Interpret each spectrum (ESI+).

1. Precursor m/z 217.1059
strong (>30%): 217.1051 173.0806 155.0699 111.1170 111.0442 69.0705
medium (5-30%): 199.0966 131.0014 129.0545 101.0600 89.0601 83.0497
weak (<5%): 177.0072 95.0859
ID: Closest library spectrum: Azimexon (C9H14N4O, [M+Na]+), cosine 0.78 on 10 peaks; too weak to name it. Formula candidates: C10H17O5+ (88% of fragment height); C9H14N4NaO+ (54% of fragment height). The first would be C10H16O5 as [M+H]+. If C10H17O5+: fragment formulas: 199.0966 C10H15O4+, 173.0806 C8H13O4+, 155.0699 C8H11O3+, 129.0545 C6H9O3+, 111.1170 C8H15+, 111.0442 C6H7O2+, 101.0600 C5H9O2+, 95.0859 C7H11+, 89.0601 C4H9O2+, 83.0497 C5H7O+, 69.0705 C5H9+. Retention time: 8.7 min.

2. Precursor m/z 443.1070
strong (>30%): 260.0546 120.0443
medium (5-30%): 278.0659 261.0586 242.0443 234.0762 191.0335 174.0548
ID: Formula candidates: C21H19N2O9+ (85% of fragment height). Retention time: 8.6 min.

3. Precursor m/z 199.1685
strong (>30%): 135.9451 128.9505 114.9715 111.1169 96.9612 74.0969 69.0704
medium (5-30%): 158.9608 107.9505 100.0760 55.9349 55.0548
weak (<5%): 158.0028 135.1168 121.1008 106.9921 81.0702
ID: Ion C12H23O2+, likely [M+H]+ of C12H22O2; structure open. Some main peaks are unassigned, so the spectrum may be mixed. Retention time: 8.6 min.

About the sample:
The study covers: Bacteria, Fungi
MS platform: Q Exactive Plus
Material: building material coupon swab
Setting: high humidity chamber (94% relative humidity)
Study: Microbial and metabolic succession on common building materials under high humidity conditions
Tags: metabolomics, built environment
